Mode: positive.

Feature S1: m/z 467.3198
81.070 38 C6H9+
89.060 17
93.070 20 C7H9+
95.086 23 C7H11+
105.070 18 C8H9+
107.086 20 C8H11+
109.065 30 C7H9O+
109.101 100 C8H13+
113.000 18
113.060 16 C6H9O2+
119.086 22 C9H11+
121.101 16 C9H13+
123.080 15 C8H11O+
124.938 21
131.086 15 C10H11+
133.086 15
137.096 16 C9H13O+
143.086 17 C11H11+
145.102 17 C11H13+
153.091 21 C9H13O2+
156.964 60
157.101 24 C12H13+
159.117 32 C12H15+
169.026 30
313.273 33 C19H37O3+
337.274 33 C21H37O3+
338.277 28
437.204 26
-> Best ion formula, uncertain: C27H47O4S+. Estimated probability 0.86. Retention time: 5.4 min.
Chance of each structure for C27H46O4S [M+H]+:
cholesterol sulfate, CC(C)CCCC(C)C1CCC2C3CC=C4CC(OS(=O)(=O)O)CCC4(C)C3CCC12C: 0.26
5a-cholest-7-en-3b-ol sulfate, CC(C)CCCC(C)C1CCC2C3=CCC4CC(OS(=O)(=O)O)CCC4(C)C3CCC21C: 0.03
not listed: 0.71

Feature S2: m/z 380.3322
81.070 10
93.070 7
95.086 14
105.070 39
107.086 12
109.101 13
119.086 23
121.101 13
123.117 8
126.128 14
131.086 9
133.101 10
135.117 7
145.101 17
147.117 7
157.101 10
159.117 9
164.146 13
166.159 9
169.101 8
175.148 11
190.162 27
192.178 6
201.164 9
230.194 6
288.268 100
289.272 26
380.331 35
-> Formula candidates: C27H42N+, score 0.57. Under C27H42N+: peaks explained: 288.268 C20H34N+, 201.164 C15H21+, 175.148 C13H19+, 169.101 C13H13+, 166.159 C11H20N+, 159.117 C12H15+, 157.101 C12H13+, 147.117 C11H15+, 145.101 C11H13+, 135.117 C10H15+, 133.101 C10H13+, 131.086 C10H11+, 126.128 C8H16N+, 123.117 C9H15+, 121.101 C9H13+, 119.086 C9H11+, 109.101 C8H13+, 107.086 C8H11+, 105.070 C8H9+, 95.086 C7H11+, 93.070 C7H9+, 81.070 C6H9+. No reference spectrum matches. Retention time: 5.6 min.

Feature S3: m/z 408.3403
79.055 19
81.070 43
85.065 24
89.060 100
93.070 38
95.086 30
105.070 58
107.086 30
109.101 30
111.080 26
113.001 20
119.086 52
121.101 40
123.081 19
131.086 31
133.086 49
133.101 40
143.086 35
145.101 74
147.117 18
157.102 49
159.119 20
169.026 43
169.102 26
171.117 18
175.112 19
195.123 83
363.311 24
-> Low-mass fragments fit 171.117 C13H15+, 169.102 C13H13+, 157.102 C12H13+, 147.117 C11H15+, 145.101 C11H13+, 143.086 C11H11+, 133.101 C10H13+, 133.086 C6H13O3+, 131.086 C10H11+, 123.081 C8H11O+, 121.101 C9H13+, 119.086 C9H11+, 111.080 C7H11O+, 109.101 C8H13+, 107.086 C8H11+, 105.070 C8H9+, 95.086 C7H11+, 93.070 C7H9+, 89.060 C4H9O2+, 85.065 C5H9O+, 81.070 C6H9+. Formula: undetermined. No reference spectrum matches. Retention time: 5.7 min.

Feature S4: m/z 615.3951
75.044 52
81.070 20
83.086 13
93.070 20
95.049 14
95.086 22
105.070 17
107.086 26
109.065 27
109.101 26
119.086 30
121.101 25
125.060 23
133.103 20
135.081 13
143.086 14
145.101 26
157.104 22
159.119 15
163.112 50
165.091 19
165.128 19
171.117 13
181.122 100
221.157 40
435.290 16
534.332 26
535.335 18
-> Low-mass fragments fit 171.117 C13H15+, 165.128 C11H17O+, 145.101 C11H13+, 143.086 C11H11+, 135.081 C9H11O+, 125.060 C7H9O2+, 121.101 C9H13+, 119.086 C9H11+, 109.101 C8H13+, 109.065 C7H9O+, 107.086 C8H11+, 105.070 C8H9+, 95.086 C7H11+, 95.049 C6H7O+, 93.070 C7H9+, 83.086 C6H11+, 81.070 C6H9+, 75.044 C3H7O2+. Formula: undetermined. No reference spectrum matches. Retention time: 5.8 min.

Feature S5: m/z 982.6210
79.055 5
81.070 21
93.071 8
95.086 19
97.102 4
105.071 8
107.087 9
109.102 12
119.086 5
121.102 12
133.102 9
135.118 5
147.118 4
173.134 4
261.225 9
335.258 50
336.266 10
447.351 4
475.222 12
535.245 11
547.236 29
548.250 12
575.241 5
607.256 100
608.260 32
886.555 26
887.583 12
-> Low-mass fragments fit 95.086 C7H11+, 93.071 C7H9+, 81.070 C6H9+. Formula: undetermined. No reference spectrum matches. Retention time: 6.0 min.

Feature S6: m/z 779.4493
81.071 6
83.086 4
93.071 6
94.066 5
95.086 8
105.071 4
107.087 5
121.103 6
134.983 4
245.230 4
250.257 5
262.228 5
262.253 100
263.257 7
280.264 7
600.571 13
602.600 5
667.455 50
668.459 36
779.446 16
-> Low-mass fragments fit 95.086 C7H11+, 81.071 C6H9+. Formula: undetermined. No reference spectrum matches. Retention time: 6.5 min.

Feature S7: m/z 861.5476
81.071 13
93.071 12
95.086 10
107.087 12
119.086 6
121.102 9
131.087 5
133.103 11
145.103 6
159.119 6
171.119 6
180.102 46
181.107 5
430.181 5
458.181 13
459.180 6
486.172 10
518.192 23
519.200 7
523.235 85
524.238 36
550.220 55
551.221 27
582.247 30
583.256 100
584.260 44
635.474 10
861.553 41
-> Low-mass fragments fit 121.102 C9H13+, 119.086 C9H11+, 95.086 C7H11+. Formula: undetermined. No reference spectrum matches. Retention time: 6.5 min.

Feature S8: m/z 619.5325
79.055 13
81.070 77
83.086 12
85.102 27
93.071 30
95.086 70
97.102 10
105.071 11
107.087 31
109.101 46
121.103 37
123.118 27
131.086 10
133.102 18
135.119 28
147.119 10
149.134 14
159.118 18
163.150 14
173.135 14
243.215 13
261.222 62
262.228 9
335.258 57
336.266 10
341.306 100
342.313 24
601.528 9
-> Low-mass fragments fit 131.086 C10H11+, 109.101 C8H13+, 97.102 C7H13+, 95.086 C7H11+, 83.086 C6H11+, 81.070 C6H9+. Formula: undetermined. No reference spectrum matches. Retention time: 7.0 min.

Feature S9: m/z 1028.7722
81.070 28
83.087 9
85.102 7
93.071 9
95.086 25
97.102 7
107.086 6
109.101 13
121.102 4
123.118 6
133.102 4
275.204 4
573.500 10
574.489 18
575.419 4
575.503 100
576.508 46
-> Low-mass fragments fit 109.101 C8H13+, 107.086 C8H11+, 95.086 C7H11+, 81.070 C6H9+. Formula: undetermined. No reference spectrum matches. Retention time: 7.0 min.

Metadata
Source: Zea mays
MS platform: Q-Exactive
Preparation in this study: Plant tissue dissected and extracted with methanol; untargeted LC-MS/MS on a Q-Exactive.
Extract: methanol
Treatment: untreated control
Material: corn plant tissue
Title: Corn-Bacillus Interaction V
Keywords: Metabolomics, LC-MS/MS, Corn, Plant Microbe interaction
